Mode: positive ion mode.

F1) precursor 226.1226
55.0550=0.018 = C4H7+ loss of C11H9NO,57.0705=0.017 = C4H9+ loss of C11H7NO,67.0547=0.025 = C5H7+ loss of C10H9NO,69.0706=0.023 = C5H9+ loss of C10H7NO,71.0499=0.022 = C4H7O+ loss of C11H9N,79.0548=0.015 = C6H7+ loss of C9H9NO,81.0704=0.035 = C6H9+ loss of C9H7NO,83.0861=0.015 = C6H11+ loss of C9H5NO,85.0653=0.016 = C5H9O+ loss of C10H7N,93.0706=0.027 = C7H9+ loss of C8H7NO
95.0861=0.031 = C7H11+ loss of C8H5NO,107.0861=0.028 = C8H11+ loss of C7H5NO,109.1014=0.028,120.0555=0.018,121.1013=0.021 = C9H13+ loss of C6H3NO,133.1015=0.023 = C10H13+ loss of C5H3NO,147.1167=0.016,149.1329=0.018,198.1277=0.019 = C14H16N+ loss of CO,209.1188=0.064
211.0990=0.101 = C14H13NO+•,226.1227=1.000 = C15H16NO+ precursor
Which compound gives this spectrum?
Likely formula C15H15NO ([M+H]+, ion C15H16NO+). Retention 4.3 min.
Ranked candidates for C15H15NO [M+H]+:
  1,2,4-trimethyl-9H-carbazol-3-ol, Cc1c(O)c(C)c2c([nH]c3ccccc32)c1C: 0.04
  1,4,9-trimethylcarbazol-3-ol, Cc1c(O)cc(C)c2c1c1ccccc1n2C: 0.03
  3,4,6-trimethyl-9H-carbazol-1-ol, Cc1ccc2[nH]c3c(O)cc(C)c(C)c3c2c1: 0.03
  something else: 0.90

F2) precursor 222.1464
67.0548=0.263 = C5H7+ loss of C6H14NNaO2,69.0704=0.233 = C5H9+ loss of C6H12NNaO2,81.0704=0.472 = C6H9+ loss of C5H12NNaO2,85.0651=0.212 = C5H9O+ loss of C6H12NNaO,93.0703=0.327 = C7H9+ loss of C4H12NNaO2,95.0858=0.370 = C7H11+ loss of C4H10NNaO2,97.0653=0.237 = C6H9O+ loss of C5H12NNaO,107.0859=0.367 = C8H11+ loss of C3H10NNaO2,109.0649=0.205 = C7H9O+ loss of C4H12NNaO,119.0856=0.200 = C9H11+ loss of C2H10NNaO2
121.0649=0.293 = C8H9O+ loss of C3H12NNaO,121.1015=0.241 = C9H13+ loss of C2H8NNaO2,123.0808=0.314 = C8H11O+ loss of C3H10NNaO,125.0597=0.202 = C7H9O2+ loss of C4H12NNa,135.1170=0.227 = C10H15+ loss of CH6NNaO2,145.1011=0.196 = C11H13+ loss of H8NNaO2,155.9742=0.285,163.1113=0.254,177.1275=0.521,178.9719=0.243
205.1222=0.234,222.1467=1.000 = C11H21NNaO2+ precursor
Identity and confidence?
Ion formula probably C11H21NNaO2+. Another ion of the same compound would help confirm this. Retention 4.4 min.

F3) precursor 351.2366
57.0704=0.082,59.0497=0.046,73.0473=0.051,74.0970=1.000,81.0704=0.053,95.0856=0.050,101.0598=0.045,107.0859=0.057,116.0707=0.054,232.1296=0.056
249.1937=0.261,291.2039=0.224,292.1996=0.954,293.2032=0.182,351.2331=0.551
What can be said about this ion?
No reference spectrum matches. No formula scored well. Small ions: 116.0707 C5H10NO2+, 107.0859 C8H11+, 95.0856 C7H11+, 81.0704 C6H9+, 74.0970 C4H12N+, 57.0704 C4H9+. Retention 4.3 min.

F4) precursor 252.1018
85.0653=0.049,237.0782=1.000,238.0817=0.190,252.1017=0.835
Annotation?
The ion is C16H14NO2+. Retention 4.2 min.

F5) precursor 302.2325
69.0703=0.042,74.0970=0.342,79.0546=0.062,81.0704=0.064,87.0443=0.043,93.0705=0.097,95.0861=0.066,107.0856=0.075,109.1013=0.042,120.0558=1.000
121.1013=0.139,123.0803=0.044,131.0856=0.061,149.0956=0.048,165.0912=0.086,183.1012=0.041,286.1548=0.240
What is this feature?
The ion is C16H32NO4+. Retention 4.3 min.

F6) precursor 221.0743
81.0705=0.016 = C6H9+ loss of C5H4N2OS,93.0703=0.015 = C7H9+ loss of C4H4N2OS,95.0858=0.015 = C7H11+ loss of C4H2N2OS,107.0858=0.014 = C8H11+ loss of C3H2N2OS,119.0856=0.013 = C9H11+ loss of C2H2N2OS,121.0649=0.022 = C8H9O+ loss of C3H4N2S,121.1012=0.009 = C9H13+ loss of C2N2OS,123.0803=0.008 = C8H11O+ loss of C3H2N2S,133.1010=0.009 = C10H13+ loss of CN2OS,136.0215=0.019 = C7H6NS+ loss of C4H7NO
145.1010=0.008 = C11H13+ loss of N2OS,150.0373=0.025 = C8H8NS+ loss of C3H5NO,155.9746=0.008,159.1169=0.008,163.1119=0.010,177.0481=0.141 = C9H9N2S+ loss of C2H4O,177.1277=0.016,178.0516=0.015,178.9715=0.009,182.1535=0.023
203.1069=0.017,221.0742=1.000 = C11H13N2OS+ precursor
Identity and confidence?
Ion formula probably C11H13N2OS+. Retention 4.3 min.
Ranked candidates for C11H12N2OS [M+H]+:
  2-(4-Morpholinyl)benzothiazole, c1ccc2sc(N3CCOCC3)nc2c1: 0.19
  1-(3-amino-4,6-dimethyl-2-thieno[2,3-b]pyridinyl)ethanone, CC(=O)c1sc2nc(C)cc(C)c2c1N: 0.11
  something else: 0.70

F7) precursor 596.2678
81.0704=0.076 = C6H9+,84.0813=1.000 = C5H10N+,85.0847=0.059,89.0600=0.064 = C4H9O2+,110.0966=0.082 = C7H12N+,123.1170=0.283 = C9H15+,159.0651=0.055 = C7H11O4+,166.1591=0.308 = C11H20N+,167.1627=0.041,217.0183=0.064
298.2011=0.339,299.0746=0.047 = C11H16NaO8+,299.2039=0.074,442.2434=0.197 = C20H37NNaO8+ loss of C7H6O4,443.2458=0.056,596.2644=0.041 = C27H43NNaO12+ precursor
Identity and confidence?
Ion formula probably C27H43NNaO12+. Another ion of the same compound would help confirm this. Retention 4.3 min.

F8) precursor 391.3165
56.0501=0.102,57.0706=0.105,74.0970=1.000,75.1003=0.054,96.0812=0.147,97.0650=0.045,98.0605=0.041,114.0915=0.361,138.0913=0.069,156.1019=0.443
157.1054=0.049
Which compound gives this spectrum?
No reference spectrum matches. No formula scored well. Small ions: 114.0915 C6H12NO+, 96.0812 C6H10N+, 74.0970 C4H12N+, 56.0501 C3H6N+. Retention 4.3 min.

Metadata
Source given for the study: environmental samples
Acquired on: Q Exactive HF
Preparation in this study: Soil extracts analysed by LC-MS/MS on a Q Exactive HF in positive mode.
Setting: forest
Material: forest soil
Method: positive mode LC-MS/MS, Q Exactive HF
Title: Tuebingen Forest Soil Meta-Metabolome
Tags: Soil, Meta-Metabolome
